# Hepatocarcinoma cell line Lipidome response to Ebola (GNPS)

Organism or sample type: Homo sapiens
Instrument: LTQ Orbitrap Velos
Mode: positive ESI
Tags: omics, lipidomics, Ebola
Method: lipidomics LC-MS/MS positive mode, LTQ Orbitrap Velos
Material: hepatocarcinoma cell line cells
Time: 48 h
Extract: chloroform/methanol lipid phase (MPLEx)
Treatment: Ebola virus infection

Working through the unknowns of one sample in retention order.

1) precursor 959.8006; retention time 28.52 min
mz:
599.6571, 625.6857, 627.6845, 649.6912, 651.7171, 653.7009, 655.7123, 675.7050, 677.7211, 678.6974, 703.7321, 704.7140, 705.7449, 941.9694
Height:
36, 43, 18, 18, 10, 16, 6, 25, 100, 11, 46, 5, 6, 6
Tentative composition C61H108NaO6+. This ion alone may not settle the call.

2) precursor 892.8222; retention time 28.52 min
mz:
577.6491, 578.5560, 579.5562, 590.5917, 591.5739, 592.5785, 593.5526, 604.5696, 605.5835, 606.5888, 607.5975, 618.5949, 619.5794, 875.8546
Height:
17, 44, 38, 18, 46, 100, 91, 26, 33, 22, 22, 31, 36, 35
Tentative composition C56H108NO6+. The selected precursor is its M+2 isotope peak.

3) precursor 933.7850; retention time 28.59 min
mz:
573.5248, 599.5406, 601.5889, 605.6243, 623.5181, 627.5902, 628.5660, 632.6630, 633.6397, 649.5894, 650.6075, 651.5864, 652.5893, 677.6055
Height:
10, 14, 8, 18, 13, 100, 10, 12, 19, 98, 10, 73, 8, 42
Likely formula C59H106O6 ([M+Na]+, ion C59H106NaO6+). This scan alone may not settle the call.
Assigned peaks: m/z 573.5248 C38H69O3+; m/z 599.5406 C40H71O3+; m/z 601.5889 C39H78NaO2+; m/z 605.6243 C41H81O2+; m/z 627.5902 C39H79O5+

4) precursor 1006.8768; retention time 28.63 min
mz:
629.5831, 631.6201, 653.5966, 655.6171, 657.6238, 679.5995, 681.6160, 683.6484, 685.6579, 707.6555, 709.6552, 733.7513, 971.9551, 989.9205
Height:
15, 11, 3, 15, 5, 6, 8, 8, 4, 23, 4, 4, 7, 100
Tentative composition C65H116NO6+. Much of the strong signal is not assigned to this ion.

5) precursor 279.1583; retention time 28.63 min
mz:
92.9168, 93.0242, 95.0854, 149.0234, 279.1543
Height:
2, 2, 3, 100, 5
Likely formula C16H22O4 ([M+H]+, ion C16H23O4+). Likely class: Benzene and substituted derivatives.
Assigned peaks: m/z 149.0234 C8H5O3+ (loss of C8H18O)
Chance of each structure for C16H22O4 [M+H]+: 0.32 Dibutyl phthalate, CCCCOC(=O)c1ccccc1C(=O)OCCCC; 0.08 Octyl hydrogen phthalate, CCCCCCCCOC(=O)c1ccccc1C(=O)O; 0.07 Diisobutyl phthalate, CC(C)COC(=O)c1ccccc1C(=O)OCC(C)C; 0.53 other

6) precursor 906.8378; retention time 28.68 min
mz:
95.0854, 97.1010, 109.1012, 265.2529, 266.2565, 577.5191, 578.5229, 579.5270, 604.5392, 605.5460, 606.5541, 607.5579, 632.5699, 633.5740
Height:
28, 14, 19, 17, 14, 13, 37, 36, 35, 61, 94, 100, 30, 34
Tentative composition C57H110NO6+. The selected precursor is its M+2 isotope peak.

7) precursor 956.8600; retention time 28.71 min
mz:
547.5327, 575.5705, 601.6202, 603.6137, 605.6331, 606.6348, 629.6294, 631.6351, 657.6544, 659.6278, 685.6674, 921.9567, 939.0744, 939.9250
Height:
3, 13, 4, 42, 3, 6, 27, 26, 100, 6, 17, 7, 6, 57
Tentative composition C61H114NO6+.

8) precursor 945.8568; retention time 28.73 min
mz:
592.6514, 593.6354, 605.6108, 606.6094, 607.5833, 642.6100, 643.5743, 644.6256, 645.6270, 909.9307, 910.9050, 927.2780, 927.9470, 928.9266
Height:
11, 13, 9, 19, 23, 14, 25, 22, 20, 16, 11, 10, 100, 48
Tentative composition C59H113N2O6+. This ion alone may not settle the call. Much of the strong signal is not assigned to this ion.

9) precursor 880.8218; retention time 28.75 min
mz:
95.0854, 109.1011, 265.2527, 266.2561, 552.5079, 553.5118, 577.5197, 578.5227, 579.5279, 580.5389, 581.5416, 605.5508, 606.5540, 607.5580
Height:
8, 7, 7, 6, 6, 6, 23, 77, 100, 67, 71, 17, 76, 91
Tentative composition C55H108NO6+. The selected precursor is its M+2 isotope peak.

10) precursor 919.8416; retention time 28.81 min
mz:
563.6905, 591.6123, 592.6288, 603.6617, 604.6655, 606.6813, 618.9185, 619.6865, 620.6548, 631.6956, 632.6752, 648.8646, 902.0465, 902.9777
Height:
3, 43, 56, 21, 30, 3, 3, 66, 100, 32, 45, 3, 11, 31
Tentative composition C57H111N2O6+. This ion alone may not settle the call.

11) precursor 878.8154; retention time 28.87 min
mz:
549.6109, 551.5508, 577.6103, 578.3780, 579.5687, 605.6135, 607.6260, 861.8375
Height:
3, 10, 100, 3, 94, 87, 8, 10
Tentative composition C55H108NO6+. This scan alone may not settle the call.

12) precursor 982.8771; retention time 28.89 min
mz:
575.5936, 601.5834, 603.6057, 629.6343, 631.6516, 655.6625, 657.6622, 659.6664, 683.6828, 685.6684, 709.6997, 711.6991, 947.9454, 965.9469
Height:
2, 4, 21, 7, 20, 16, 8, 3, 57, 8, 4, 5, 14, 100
Tentative composition C63H116NO6+. Much of the strong signal is not assigned to this ion.

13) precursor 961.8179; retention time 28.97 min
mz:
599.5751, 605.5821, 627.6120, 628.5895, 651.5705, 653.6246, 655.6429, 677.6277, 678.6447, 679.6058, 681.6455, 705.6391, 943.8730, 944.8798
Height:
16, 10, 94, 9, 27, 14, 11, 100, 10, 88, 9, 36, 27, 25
Composition C61H110NaO6+; not identified further. This scan alone may not settle the call.

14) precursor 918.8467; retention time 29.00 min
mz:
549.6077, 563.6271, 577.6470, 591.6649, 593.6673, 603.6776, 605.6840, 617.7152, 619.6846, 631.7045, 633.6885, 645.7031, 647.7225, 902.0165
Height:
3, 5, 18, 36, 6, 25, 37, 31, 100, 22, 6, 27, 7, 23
Tentative composition C58H112NO6+.

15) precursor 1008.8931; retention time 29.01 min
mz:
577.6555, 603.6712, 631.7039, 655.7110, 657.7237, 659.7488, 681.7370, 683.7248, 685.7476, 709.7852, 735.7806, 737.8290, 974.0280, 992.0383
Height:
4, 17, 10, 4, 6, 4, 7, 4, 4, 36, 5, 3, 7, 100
Tentative composition C65H118NO6+. Much of the strong signal is not assigned to this ion.

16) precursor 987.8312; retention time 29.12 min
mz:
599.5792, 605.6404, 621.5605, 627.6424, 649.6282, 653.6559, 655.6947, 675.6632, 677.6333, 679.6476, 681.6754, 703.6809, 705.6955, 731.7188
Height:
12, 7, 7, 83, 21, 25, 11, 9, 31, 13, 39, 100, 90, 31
Composition C63H112NaO6+; not identified further. This ion alone may not settle the call.

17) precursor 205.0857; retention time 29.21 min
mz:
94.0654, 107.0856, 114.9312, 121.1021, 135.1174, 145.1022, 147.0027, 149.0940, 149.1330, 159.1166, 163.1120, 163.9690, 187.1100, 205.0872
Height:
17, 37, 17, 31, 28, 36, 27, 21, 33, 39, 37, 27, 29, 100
Tentative composition C12H13O3+. This scan alone may not settle the call.

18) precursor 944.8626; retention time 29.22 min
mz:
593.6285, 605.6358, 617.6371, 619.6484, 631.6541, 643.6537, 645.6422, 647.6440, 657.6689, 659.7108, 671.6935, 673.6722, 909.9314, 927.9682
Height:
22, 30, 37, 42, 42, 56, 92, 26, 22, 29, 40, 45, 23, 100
Tentative composition C60H114NO6+.

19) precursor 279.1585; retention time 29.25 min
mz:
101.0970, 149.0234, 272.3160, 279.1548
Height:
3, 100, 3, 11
Likely formula C16H22O4 ([M+H]+, ion C16H23O4+).
Assigned peaks: m/z 149.0234 C8H5O3+ (loss of C8H18O)
Chance of each structure for C16H22O4 [M+H]+: 0.27 Dibutyl phthalate, CCCCOC(=O)c1ccccc1C(=O)OCCCC; 0.07 Diisobutyl phthalate, CC(C)COC(=O)c1ccccc1C(=O)OCC(C)C; 0.07 Octyl hydrogen phthalate, CCCCCCCCOC(=O)c1ccccc1C(=O)O; 0.59 other

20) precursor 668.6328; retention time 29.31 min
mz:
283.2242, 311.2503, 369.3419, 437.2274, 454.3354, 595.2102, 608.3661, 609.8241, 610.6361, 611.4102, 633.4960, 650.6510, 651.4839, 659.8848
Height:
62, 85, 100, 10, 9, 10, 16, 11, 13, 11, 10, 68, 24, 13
Tentative composition C45H82NO2+. This scan alone may not settle the call. Much of the strong signal is not assigned to this ion.

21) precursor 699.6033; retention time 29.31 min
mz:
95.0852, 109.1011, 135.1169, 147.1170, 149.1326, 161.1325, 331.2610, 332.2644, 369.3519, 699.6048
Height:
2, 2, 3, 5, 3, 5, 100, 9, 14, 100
Probably CE 20:2, C47H80O2, as [M+Na]+.
Assigned peaks: m/z 147.1170 C11H15+; m/z 161.1325 C12H17+; m/z 331.2610 C20H36NaO2+; m/z 369.3519 C27H45+; m/z 699.6048 precursor

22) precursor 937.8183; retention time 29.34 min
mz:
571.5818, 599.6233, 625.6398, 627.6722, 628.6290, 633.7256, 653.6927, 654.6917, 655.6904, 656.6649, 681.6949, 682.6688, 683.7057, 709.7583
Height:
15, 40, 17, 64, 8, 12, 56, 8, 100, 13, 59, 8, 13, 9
Composition C59H110NaO6+; not identified further. This scan alone may not settle the call.

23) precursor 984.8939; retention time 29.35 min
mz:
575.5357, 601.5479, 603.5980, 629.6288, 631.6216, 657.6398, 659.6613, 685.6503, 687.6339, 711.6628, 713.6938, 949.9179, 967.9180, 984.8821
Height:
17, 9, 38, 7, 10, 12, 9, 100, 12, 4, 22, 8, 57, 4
Tentative composition C63H118NO6+.

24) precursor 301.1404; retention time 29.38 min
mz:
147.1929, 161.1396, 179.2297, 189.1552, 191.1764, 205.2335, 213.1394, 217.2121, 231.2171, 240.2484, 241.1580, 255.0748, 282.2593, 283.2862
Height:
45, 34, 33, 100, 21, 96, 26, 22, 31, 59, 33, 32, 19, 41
Tentative composition C16H22NaO4+. This scan alone may not settle the call. Much of the strong signal is not assigned to this ion.

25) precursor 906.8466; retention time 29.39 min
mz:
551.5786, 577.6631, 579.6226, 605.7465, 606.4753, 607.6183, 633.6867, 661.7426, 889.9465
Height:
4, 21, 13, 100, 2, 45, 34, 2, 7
Tentative composition C57H112NO6+. This scan alone may not settle the call.

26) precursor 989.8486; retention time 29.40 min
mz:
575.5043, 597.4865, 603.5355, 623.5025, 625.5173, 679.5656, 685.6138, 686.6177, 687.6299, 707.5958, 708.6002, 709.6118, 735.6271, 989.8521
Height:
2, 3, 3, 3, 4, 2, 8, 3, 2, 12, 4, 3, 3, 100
Likely formula C63H114O6 ([M+Na]+, ion C63H114NaO6+). Likely class: Glycerolipids.
Assigned peaks: m/z 575.5043 C37H67O4+; m/z 603.5355 C39H71O4+; m/z 685.6138 C45H81O4+; m/z 687.6299 C45H83O4+; m/z 989.8521 precursor

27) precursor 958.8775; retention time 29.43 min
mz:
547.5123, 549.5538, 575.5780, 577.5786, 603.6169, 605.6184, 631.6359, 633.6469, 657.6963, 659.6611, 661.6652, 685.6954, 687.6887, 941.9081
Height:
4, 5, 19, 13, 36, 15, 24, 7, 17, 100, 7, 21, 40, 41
Tentative composition C61H116NO6+.

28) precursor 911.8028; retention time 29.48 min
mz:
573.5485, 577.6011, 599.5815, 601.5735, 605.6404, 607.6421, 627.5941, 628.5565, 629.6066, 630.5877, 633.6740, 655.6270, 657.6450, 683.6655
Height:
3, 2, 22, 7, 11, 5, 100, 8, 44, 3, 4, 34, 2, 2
Likely formula C57H108O6 ([M+Na]+, ion C57H108NaO6+). Likely class: Glycerolipids. This scan alone may not settle the call.
Assigned peaks: m/z 627.5941 C39H79O5+; m/z 629.6066 C39H81O5+

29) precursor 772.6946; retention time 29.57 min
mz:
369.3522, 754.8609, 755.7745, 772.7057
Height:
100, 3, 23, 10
Probably CE 26:5, C53H86O2, as [M+NH4]+.
Assigned peaks: m/z 369.3522 C27H45+; m/z 772.7057 precursor
